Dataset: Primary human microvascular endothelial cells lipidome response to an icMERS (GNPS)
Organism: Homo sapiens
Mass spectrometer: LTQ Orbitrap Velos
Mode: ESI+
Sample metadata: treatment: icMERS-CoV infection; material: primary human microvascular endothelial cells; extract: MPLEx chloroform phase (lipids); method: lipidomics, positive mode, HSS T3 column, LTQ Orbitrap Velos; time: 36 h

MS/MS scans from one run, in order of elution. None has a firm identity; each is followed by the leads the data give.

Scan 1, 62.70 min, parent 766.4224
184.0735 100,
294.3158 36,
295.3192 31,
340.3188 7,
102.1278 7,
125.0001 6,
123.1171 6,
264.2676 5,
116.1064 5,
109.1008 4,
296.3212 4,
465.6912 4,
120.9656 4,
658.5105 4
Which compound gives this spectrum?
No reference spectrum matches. Formula: undetermined. Fragments with one fitting formula: 123.1171 C9H15+, 102.1278 C6H16N+.

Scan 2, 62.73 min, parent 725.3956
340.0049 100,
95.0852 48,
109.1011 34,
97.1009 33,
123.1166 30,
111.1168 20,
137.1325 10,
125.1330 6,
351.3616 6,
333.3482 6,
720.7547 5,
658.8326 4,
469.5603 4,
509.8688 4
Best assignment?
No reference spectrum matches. Formula: undetermined. Fragments with one fitting formula: 137.1325 C10H17+, 125.1330 C9H17+, 123.1166 C9H15+, 111.1168 C8H15+, 109.1011 C8H13+, 97.1009 C7H13+, 95.0852 C7H11+.

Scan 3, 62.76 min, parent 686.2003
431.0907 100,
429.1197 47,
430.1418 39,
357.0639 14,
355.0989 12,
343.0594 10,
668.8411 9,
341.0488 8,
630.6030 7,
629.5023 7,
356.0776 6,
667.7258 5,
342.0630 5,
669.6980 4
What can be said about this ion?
Likely siloxane background ion. This scan alone may not settle the call.

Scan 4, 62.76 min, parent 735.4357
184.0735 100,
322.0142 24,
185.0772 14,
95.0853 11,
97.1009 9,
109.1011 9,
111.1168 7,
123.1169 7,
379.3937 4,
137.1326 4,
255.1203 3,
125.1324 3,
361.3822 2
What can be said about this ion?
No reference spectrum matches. Formula candidates: C46H59N2O6+ 0.13. Fragments with one fitting formula: 123.1169 C9H15+, 111.1168 C8H15+, 109.1011 C8H13+, 97.1009 C7H13+, 95.0853 C7H11+.

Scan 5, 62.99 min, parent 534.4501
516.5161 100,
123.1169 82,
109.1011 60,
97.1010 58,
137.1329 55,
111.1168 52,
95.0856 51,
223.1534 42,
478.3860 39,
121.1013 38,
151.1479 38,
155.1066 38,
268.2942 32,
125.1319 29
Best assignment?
Composition C33H60NO4+; not identified further.
Fragment ions: 155.1066 C9H15O2+; 151.1479 C11H19+; 137.1329 C10H17+; 125.1319 C9H17+; 123.1169 C9H15+; 121.1013 C9H13+; 111.1168 C8H15+; 109.1011 C8H13+; 97.1010 C7H13+; 95.0856 C7H11+

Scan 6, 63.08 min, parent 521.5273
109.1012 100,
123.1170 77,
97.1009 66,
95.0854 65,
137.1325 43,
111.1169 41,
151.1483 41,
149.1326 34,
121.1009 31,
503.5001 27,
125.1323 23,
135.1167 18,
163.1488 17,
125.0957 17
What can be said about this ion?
Best ion formula, uncertain: C35H69O2+. Another ion of the same compound would help confirm this.
Fragment ions: 163.1488 C12H19+; 151.1483 C11H19+; 149.1326 C11H17+; 137.1325 C10H17+; 135.1167 C10H15+; 125.1323 C9H17+; 125.0957 C8H13O+; 123.1170 C9H15+; 121.1009 C9H13+; 111.1169 C8H15+; 109.1012 C8H13+; 97.1009 C7H13+; 95.0854 C7H11+

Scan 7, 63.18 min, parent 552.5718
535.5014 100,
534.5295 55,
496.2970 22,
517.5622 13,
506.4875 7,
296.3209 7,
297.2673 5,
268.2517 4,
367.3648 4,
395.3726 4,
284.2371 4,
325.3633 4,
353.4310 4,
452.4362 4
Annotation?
Best ion formula, uncertain: C36H74NO2+. This scan alone may not settle the call. Much of the strong signal is not assigned to this ion.

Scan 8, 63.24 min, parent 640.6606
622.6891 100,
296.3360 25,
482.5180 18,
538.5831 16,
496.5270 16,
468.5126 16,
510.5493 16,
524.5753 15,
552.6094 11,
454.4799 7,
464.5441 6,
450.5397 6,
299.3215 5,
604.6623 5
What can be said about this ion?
Likely inorganic or metal-containing ion.

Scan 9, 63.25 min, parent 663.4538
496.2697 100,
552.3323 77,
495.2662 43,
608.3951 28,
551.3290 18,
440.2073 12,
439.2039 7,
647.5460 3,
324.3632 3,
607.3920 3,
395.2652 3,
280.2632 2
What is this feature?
Tentatively Tris(2,4-di-tert-butylphenyl)phosphate, CC(C)(C)c1ccc(OP(=O)(Oc2ccc(C(C)(C)C)cc2C(C)(C)C)Oc2ccc(C(C)(C)C)cc2C(C)(C)C)c(C(C)(C)C)c1 (C42H63O4P, [M+H]+).

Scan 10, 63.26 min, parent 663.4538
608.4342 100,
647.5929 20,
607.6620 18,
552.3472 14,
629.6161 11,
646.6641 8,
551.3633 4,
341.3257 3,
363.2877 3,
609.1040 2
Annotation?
[M+H]+ of C42H63O4P, probably Tris(2,4-di-tert-butylphenyl)phosphate, CC(C)(C)c1ccc(OP(=O)(Oc2ccc(C(C)(C)C)cc2C(C)(C)C)Oc2ccc(C(C)(C)C)cc2C(C)(C)C)c(C(C)(C)C)c1. This scan alone may not settle the call.
Fragment ions: 608.4342 C39H61O3P+•; 551.3633 C35H52O3P+
Candidates for C42H63O4P [M+H]+, with the chance of each: 77% Tris(2,4-di-tert-butylphenyl)phosphate, CC(C)(C)c1ccc(OP(=O)(Oc2ccc(C(C)(C)C)cc2C(C)(C)C)Oc2ccc(C(C)(C)C)cc2C(C)(C)C)c(C(C)(C)C)c1; 23% none of these

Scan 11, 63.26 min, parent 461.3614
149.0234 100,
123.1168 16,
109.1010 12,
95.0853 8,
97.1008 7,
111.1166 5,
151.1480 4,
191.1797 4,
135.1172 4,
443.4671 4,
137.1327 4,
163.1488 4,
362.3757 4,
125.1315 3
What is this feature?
C29H49O4+; most likely C29H48O4 as [M+H]+. No structure assigned. Class: Benzene and substituted derivatives.
Fragment ions: 151.1480 C11H19+; 149.0234 C8H5O3+; 123.1168 C9H15+; 111.1166 C8H15+; 109.1010 C8H13+; 97.1008 C7H13+; 95.0853 C7H11+
Candidates for C29H48O4 [M+H]+, with the chance of each: 19% 1-O-decyl 2-O-undecyl benzene-1,2-dicarboxylate, CCCCCCCCCCCOC(=O)c1ccccc1C(=O)OCCCCCCCCCC; 7% 2-henicosoxycarbonylbenzoic acid, CCCCCCCCCCCCCCCCCCCCCOC(=O)c1ccccc1C(=O)O; 3% 1-O-decyl 2-O-(9-methyldecyl) benzene-1,2-dicarboxylate, CCCCCCCCCCOC(=O)c1ccccc1C(=O)OCCCCCCCCC(C)C; 71% none of these

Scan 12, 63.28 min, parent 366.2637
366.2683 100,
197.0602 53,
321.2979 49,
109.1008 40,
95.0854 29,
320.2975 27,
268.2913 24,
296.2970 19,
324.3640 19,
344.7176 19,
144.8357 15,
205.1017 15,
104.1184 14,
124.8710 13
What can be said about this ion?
Best ion formula, uncertain: C21H36NO4+.

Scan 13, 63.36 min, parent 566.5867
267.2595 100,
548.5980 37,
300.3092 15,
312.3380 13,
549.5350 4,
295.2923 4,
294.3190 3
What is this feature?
Best ion formula, uncertain: C37H76NO2+. Much of the strong signal is not assigned to this ion.

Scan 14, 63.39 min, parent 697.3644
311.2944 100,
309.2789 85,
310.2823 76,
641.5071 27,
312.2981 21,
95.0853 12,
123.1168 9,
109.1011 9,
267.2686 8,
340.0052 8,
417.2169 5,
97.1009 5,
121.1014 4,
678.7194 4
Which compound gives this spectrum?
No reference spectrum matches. Formula: undetermined. Fragments with one fitting formula: 123.1168 C9H15+, 109.1011 C8H13+, 95.0853 C7H11+.

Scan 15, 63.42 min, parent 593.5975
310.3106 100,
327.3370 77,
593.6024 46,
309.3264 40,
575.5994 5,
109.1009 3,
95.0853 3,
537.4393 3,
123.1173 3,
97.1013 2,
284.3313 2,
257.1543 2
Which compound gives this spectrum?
[M+H]+ of C38H76N2O2; probably CCCCCCCCCCCCCCCCCC(=O)NCCNC(=O)CCCCCCCCCCCCCCCCC or a near isomer.
Fragment ions: 593.6024 precursor; 327.3370 C20H43N2O+; 310.3106 C20H40NO+; 309.3264 C20H41N2+
Candidates for C38H76N2O2 [M+H]+, with the chance of each: 73% CCCCCCCCCCCCCCCCCC(=O)NCCNC(=O)CCCCCCCCCCCCCCCCC; 27% none of these

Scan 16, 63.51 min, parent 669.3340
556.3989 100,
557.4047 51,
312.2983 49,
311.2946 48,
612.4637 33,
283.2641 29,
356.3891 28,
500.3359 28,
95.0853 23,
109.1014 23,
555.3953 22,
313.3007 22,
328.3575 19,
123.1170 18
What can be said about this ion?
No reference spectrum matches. Formula: undetermined. Fragments with one fitting formula: 123.1170 C9H15+, 109.1014 C8H13+, 95.0853 C7H11+.

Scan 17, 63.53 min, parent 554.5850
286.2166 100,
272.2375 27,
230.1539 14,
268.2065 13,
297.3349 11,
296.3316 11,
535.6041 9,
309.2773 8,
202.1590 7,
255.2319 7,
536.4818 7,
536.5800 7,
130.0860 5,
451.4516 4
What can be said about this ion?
Best ion formula, uncertain: C36H76NO2+. This scan alone may not settle the call.

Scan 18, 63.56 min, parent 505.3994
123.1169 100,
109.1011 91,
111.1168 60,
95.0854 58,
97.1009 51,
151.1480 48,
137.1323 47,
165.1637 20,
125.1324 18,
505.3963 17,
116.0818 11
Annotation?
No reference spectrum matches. Formula: undetermined. Fragments with one fitting formula: 165.1637 C12H21+, 151.1480 C11H19+, 137.1323 C10H17+, 125.1324 C9H17+, 123.1169 C9H15+, 116.0818 C4H10N3O+, 111.1168 C8H15+, 109.1011 C8H13+, 97.1009 C7H13+, 95.0854 C7H11+.

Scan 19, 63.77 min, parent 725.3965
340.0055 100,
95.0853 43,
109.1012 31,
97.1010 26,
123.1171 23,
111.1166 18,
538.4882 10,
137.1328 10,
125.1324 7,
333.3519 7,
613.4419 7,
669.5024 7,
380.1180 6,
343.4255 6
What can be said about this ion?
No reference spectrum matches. Formula: undetermined. Fragments with one fitting formula: 137.1328 C10H17+, 125.1324 C9H17+, 123.1171 C9H15+, 111.1166 C8H15+, 109.1012 C8H13+, 97.1010 C7H13+, 95.0853 C7H11+.

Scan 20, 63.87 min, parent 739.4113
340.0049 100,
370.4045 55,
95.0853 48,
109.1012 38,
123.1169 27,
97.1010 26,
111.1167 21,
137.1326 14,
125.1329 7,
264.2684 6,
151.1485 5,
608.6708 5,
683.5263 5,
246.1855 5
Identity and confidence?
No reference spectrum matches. Formula: undetermined. Fragments with one fitting formula: 151.1485 C11H19+, 137.1326 C10H17+, 125.1329 C9H17+, 123.1169 C9H15+, 111.1167 C8H15+, 109.1012 C8H13+, 97.1010 C7H13+, 95.0853 C7H11+.

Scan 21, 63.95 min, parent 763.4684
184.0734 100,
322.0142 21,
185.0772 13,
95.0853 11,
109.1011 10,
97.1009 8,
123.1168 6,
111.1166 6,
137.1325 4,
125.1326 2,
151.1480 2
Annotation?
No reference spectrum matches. Formula: undetermined. Fragments with one fitting formula: 123.1168 C9H15+, 111.1166 C8H15+, 109.1011 C8H13+, 97.1009 C7H13+, 95.0853 C7H11+.

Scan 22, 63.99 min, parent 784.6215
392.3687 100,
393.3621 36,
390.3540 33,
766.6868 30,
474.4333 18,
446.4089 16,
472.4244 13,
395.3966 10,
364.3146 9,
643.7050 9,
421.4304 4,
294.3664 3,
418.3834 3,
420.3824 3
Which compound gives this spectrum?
Composition C45H87NO7P+; not identified further. This scan alone may not settle the call.

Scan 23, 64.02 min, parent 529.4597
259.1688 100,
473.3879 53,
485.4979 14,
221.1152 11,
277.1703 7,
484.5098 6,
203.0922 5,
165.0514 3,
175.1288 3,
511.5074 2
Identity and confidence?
Tentatively CCCCCCCCCCCCCCCCCCOC(=O)C=Cc1cc(C(C)(C)C)c(O)c(C(C)(C)C)c1 or a related isomer (C35H60O3, [M+H]+). This scan alone may not settle the call.
Fragment ions: 259.1688 C17H23O2+
Candidates for C35H60O3 [M+H]+, with the chance of each: 64% CCCCCCCCCCCCCCCCCCOC(=O)C=Cc1cc(C(C)(C)C)c(O)c(C(C)(C)C)c1; 36% none of these

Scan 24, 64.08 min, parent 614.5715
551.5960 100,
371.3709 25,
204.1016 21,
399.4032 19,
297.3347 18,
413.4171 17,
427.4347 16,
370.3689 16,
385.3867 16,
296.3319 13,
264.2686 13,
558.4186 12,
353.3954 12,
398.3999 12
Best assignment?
Best ion formula, uncertain: C37H76NO5+. This scan alone may not settle the call.

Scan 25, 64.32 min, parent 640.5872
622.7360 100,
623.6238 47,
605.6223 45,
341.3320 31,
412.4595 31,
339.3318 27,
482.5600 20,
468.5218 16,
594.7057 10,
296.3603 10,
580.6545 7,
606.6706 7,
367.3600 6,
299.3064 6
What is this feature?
Best ion formula, uncertain: C39H78NO5+. Much of the strong signal is not assigned to this ion.

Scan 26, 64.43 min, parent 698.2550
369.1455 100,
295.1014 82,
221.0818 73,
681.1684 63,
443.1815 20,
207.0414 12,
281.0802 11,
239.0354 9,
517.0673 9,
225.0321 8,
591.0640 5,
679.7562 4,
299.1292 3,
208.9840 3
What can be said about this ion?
Likely siloxane background ion. This scan alone may not settle the call.

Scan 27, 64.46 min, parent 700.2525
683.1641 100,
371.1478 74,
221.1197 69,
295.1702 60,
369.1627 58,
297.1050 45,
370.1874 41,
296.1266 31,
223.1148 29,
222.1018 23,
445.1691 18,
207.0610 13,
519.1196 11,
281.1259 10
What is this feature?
Likely siloxane background ion. This scan alone may not settle the call.

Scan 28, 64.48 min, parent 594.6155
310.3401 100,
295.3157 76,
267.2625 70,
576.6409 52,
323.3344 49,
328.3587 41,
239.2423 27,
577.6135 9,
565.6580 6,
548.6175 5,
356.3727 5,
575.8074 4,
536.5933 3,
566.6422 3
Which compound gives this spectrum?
Best ion formula, uncertain: C39H80NO2+. This scan alone may not settle the call. Much of the strong signal is not assigned to this ion.

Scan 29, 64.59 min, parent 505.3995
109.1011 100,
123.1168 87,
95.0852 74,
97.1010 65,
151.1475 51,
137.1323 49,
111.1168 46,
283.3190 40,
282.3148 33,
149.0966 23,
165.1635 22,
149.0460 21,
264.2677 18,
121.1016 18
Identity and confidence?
Likely siloxane background ion. This scan alone may not settle the call.
